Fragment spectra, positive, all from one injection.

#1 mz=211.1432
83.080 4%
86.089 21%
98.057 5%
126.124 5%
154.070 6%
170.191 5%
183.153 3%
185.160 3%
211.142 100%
Tentative composition C11H19N2O2+. It comes off at 8.2 min.

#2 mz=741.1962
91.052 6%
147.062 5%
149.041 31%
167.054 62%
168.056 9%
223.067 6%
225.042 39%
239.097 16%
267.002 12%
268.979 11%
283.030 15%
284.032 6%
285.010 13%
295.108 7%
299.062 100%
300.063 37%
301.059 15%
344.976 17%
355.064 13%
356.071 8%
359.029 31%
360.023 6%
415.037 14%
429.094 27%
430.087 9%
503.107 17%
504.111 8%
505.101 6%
Reads as siloxane background ion. It comes off at 8.4 min.

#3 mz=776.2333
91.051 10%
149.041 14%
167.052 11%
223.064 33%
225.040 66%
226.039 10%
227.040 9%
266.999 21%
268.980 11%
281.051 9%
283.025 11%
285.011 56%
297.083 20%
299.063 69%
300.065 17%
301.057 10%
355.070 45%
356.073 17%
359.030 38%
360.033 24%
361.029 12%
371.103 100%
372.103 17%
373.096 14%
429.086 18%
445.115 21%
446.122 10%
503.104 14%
Reads as siloxane background ion. This scan alone may not settle the call. It comes off at 8.4 min.

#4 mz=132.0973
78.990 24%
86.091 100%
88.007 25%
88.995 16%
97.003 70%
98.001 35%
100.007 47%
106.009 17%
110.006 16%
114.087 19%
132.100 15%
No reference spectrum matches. No formula scored well. Precursor loses H2O to 114.087, CH2O2 to 86.091. It comes off at 8.6 min.

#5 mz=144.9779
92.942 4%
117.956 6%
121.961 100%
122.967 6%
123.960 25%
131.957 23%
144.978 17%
Reads as inorganic or metal-containing ion. This scan alone may not settle the call. It comes off at 8.7 min.

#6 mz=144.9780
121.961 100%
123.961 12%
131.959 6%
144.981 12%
Reads as inorganic or metal-containing ion. This scan alone may not settle the call. It comes off at 8.7 min.

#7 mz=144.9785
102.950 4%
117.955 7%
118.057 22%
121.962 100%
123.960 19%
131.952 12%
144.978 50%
Reads as inorganic or metal-containing ion. This scan alone may not settle the call. It comes off at 8.7 min.

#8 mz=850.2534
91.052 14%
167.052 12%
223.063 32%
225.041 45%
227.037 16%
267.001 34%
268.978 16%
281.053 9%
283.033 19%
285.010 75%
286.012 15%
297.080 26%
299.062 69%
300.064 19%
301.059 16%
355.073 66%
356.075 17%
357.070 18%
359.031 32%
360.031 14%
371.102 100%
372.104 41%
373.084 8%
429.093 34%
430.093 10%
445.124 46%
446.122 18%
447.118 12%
Reads as siloxane background ion. It comes off at 8.9 min.

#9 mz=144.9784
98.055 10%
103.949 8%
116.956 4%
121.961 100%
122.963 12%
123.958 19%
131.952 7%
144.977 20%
Reads as inorganic or metal-containing ion. This scan alone may not settle the call. It comes off at 9.0 min.

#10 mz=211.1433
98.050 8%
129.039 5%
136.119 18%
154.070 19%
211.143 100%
Tentative composition C11H19N2O2+. This scan alone may not settle the call. It comes off at 9.1 min.

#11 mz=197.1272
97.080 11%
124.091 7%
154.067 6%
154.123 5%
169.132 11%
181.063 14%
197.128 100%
Tentative composition C10H17N2O2+. This scan alone may not settle the call. It comes off at 9.2 min.

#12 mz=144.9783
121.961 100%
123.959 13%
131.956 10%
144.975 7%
Reads as inorganic or metal-containing ion. It comes off at 9.2 min.

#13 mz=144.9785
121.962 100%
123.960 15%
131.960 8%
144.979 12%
Reads as inorganic or metal-containing ion. This scan alone may not settle the call. It comes off at 9.2 min.

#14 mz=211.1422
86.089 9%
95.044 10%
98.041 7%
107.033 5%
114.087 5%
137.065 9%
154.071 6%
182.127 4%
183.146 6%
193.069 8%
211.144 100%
Tentative composition C11H19N2O2+. This scan alone may not settle the call. It comes off at 9.2 min.

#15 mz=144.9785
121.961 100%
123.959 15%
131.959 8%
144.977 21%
Reads as inorganic or metal-containing ion. This scan alone may not settle the call. It comes off at 9.3 min.

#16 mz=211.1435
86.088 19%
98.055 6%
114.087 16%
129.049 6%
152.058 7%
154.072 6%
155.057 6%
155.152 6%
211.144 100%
Tentative composition C11H19N2O2+. It comes off at 9.3 min.

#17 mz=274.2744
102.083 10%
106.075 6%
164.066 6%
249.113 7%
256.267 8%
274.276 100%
Tentative composition C16H36NO2+. It comes off at 9.3 min.

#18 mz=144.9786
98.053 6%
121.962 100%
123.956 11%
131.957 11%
Reads as inorganic or metal-containing ion. This scan alone may not settle the call. It comes off at 9.3 min.

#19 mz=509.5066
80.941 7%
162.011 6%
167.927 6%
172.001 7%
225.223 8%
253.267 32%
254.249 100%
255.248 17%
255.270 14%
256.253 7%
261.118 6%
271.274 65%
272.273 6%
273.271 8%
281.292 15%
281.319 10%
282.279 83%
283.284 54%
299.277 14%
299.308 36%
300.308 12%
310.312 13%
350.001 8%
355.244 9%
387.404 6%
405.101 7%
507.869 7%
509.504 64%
Tentatively N-[2-(tetradecanoylamino)ethyl]hexadecanamide, CCCCCCCCCCCCCCCC(=O)NCCNC(=O)CCCCCCCCCCCCC or a related isomer (C32H64N2O2, [M+H]+). This scan alone may not settle the call. It comes off at 9.3 min.
Possible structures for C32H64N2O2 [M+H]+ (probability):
N-[2-(tetradecanoylamino)ethyl]hexadecanamide, CCCCCCCCCCCCCCCC(=O)NCCNC(=O)CCCCCCCCCCCCC, p=51%
not listed, p=49%
Annotated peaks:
509.504 = C32H65N2O2+ (precursor)
310.312 = C20H40NO+
282.279 = C18H36NO+
281.319 = C20H41+
271.274 = C16H35N2O+
254.249 = C16H32NO+

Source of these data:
Study organism: Homo sapiens
Mass spectrometer: maXis
Study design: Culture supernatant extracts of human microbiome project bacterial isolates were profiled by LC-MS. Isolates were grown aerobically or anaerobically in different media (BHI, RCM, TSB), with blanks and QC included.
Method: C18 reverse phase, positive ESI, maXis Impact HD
Strain: Enterococcus faecalis TX1322
Material: culture supernatant
Medium: tryptic soy broth
Extract: SPE, 100% methanol elution
Setting: aerobic
Data set: HMP cultures full set
Tags: bacteria, cultures, gut
